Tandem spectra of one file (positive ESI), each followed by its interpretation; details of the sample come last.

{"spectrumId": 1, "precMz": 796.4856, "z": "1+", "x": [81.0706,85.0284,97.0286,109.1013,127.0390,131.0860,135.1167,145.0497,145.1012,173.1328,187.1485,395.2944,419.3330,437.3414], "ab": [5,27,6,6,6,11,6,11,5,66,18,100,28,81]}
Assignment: Main product ions: 437.3414 C30H45O2+, 419.3330 C30H43O+, 395.2944 C27H39O2+, 173.1328 C13H17+. Likely formula C42H66O13 ([M+NH4]+, ion C42H70NO13+). Observed at 282 s.

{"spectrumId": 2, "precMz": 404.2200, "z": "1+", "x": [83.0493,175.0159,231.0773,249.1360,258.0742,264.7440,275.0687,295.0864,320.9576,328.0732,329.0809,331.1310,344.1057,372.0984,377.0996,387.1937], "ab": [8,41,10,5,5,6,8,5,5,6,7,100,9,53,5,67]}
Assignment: Neutral losses: NH3 to 387.1937. Low-mass fragments fit 83.0493 C5H7O+. No formula scored well. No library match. Observed at 286 s.

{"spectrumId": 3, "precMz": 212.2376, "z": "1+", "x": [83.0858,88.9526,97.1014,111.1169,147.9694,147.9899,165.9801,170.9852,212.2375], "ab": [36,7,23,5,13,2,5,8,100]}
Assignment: Composition C14H30N+; not identified further. A better scan would help confirm this. Observed at 287 s.

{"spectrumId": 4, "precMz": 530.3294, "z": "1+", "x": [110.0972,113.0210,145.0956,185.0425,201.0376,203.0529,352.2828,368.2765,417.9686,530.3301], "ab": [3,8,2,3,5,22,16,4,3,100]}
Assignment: Neutral losses: C6H10O5 to 368.2765. Low-mass fragments fit 110.0972 C7H12N+. No formula scored well. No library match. Observed at 295 s.

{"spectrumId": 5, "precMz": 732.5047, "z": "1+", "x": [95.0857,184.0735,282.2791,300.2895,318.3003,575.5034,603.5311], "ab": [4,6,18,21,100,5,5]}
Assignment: Candidate ion formulas, none certain: C42H70NO9+ (94% of fragment height). If right, neutral C42H69NO9, [M+H]+. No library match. Observed at 298 s.

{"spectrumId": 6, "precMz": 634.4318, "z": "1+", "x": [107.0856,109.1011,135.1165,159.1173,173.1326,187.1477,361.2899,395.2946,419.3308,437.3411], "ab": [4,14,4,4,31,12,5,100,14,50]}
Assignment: Fragments: 437.3411 C30H45O2+, 395.2946 C27H39O2+, 187.1477 C14H19+, 173.1326 C13H17+, 159.1173 C12H15+, 109.1011 C8H13+. Likely formula C36H56O8 ([M+NH4]+, ion C36H60NO8+). Observed at 303 s.

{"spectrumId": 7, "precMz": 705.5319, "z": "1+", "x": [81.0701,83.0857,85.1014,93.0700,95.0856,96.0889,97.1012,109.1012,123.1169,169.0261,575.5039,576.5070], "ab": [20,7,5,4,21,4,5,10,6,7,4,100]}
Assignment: Low-mass fragments fit 109.1012 C8H13+, 95.0856 C7H11+, 81.0701 C6H9+. No formula scored well. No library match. Observed at 318 s.

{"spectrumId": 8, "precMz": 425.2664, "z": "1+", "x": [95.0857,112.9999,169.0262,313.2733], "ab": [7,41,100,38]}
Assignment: [M+H]+ of C20H41O7P; a weak lead is CCCCCCCCCCCCCCCC(=O)OCC(O)COP(=O)(O)OC or something close to it. Observed at 318 s.
Possible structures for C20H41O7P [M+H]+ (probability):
  0.62 CCCCCCCCCCCCCCCC(=O)OCC(O)COP(=O)(O)OC
  0.05 CCCCCCCCCCCCCCCC(=O)OC(CO)COP(=O)(O)OC (in silico)
  0.33 something else

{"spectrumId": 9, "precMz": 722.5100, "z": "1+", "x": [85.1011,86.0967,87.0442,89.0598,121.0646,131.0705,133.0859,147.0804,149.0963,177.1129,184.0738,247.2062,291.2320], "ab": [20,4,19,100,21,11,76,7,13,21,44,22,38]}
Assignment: Low-mass fragments fit 133.0859 C6H13O3+, 89.0598 C4H9O2+, 85.1011 C6H13+. No formula scored well. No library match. Observed at 320 s.

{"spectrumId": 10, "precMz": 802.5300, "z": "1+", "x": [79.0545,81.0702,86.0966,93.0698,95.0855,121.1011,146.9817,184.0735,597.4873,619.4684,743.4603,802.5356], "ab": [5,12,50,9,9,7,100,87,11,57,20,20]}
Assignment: Low-mass fragments fit 95.0855 C7H11+, 86.0966 C5H12N+, 81.0702 C6H9+. No formula scored well. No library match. Observed at 325 s.

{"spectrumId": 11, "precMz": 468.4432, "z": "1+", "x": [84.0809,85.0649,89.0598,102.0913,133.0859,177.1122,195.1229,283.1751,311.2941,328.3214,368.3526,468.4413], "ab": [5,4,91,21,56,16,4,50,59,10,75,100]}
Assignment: [M+H]+ of C29H57NO3; a weak lead is CCCCCCCCCCCCCCCCCC(=O)OCCN1C(C)(C)CC(O)CC1(C)C or something close to it. Observed at 325 s.
Possible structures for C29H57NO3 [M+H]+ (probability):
  0.39 CCCCCCCCCCCCCCCCCC(=O)OCCN1C(C)(C)CC(O)CC1(C)C
  0.61 something else

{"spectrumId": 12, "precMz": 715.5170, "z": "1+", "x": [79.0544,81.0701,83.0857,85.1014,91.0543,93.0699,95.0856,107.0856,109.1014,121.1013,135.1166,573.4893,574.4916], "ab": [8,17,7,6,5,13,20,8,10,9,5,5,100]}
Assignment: Low-mass fragments fit 95.0856 C7H11+, 93.0699 C7H9+, 81.0701 C6H9+. No formula scored well. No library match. Observed at 326 s.

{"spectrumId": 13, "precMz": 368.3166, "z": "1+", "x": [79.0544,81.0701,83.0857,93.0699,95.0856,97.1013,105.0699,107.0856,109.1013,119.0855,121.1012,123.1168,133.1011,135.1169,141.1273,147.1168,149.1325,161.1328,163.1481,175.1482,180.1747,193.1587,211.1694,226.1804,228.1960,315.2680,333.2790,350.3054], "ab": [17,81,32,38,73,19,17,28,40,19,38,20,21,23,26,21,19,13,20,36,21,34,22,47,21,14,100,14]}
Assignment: Neutral losses: H2O to 350.3054, H2O + NH3 to 333.2790. Tentatively the lipid FA 20:1 amide of glycine (C22H41NO3, [M+H]+). Observed at 326 s.

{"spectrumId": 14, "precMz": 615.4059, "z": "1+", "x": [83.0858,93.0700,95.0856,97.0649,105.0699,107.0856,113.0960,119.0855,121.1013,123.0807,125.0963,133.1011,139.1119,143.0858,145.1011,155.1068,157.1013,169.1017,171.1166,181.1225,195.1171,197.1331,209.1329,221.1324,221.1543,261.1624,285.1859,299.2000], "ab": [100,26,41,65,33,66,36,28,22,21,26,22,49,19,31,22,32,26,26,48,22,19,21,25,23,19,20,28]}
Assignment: Candidate ion formulas, none certain: C40H55O5+ (100% of fragment height). If right, neutral C40H54O5, [M+H]+. If C40H55O5+: peaks explained: 139.1119 C9H15O+, 107.0856 C8H11+, 97.0649 C6H9O+, 83.0858 C6H11+. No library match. Observed at 327 s.

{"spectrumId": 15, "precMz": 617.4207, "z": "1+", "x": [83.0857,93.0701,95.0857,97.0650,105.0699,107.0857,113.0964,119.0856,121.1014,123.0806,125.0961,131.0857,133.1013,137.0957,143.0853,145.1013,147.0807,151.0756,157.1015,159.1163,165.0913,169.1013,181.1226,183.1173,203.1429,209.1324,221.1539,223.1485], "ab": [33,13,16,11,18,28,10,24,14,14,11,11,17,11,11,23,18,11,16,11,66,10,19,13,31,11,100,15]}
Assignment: Likely formula C40H56O5 ([M+H]+, ion C40H57O5+). Observed at 336 s.

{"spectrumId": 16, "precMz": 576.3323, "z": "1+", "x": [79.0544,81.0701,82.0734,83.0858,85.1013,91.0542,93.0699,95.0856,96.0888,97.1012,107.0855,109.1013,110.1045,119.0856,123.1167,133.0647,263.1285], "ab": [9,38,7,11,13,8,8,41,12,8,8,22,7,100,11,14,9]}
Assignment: Low-mass fragments fit 119.0856 C9H11+, 95.0856 C7H11+, 81.0701 C6H9+. Candidate ion formulas, none certain: C35H46NO6+ (85% of fragment height). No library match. Observed at 337 s.

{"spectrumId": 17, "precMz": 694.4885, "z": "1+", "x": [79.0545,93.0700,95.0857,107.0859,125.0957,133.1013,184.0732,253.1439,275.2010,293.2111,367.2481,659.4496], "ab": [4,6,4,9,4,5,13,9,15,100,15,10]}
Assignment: Neutral losses: H2O + NH3 to 659.4496. Main product ions: 293.2111 C18H29O3+, 275.2010 C18H27O2+. Likely formula C39H64O9 ([M+NH4]+, ion C39H68NO9+). Observed at 340 s.

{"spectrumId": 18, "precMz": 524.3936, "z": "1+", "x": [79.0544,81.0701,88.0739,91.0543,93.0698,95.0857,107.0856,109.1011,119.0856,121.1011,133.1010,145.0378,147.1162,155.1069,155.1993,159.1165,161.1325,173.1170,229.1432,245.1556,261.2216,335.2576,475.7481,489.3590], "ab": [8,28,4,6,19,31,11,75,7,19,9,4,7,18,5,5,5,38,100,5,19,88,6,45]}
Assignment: Best ion formula, uncertain: C30H54NO6+. Observed at 342 s.

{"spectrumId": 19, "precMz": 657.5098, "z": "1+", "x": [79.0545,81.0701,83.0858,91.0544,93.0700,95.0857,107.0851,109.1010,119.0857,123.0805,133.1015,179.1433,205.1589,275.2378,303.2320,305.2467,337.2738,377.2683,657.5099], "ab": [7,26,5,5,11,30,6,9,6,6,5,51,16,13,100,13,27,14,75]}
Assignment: Best ion formula, uncertain: C41H69O6+. Observed at 376 s.

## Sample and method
Sample origin: Cucumis melo
MS platform: Q Exactive
Sample: material: root, start section; time: 5 days; treatment: Bacillus subtilis 3610
Project: bacterized roots
Tags: Bacterized melon roots
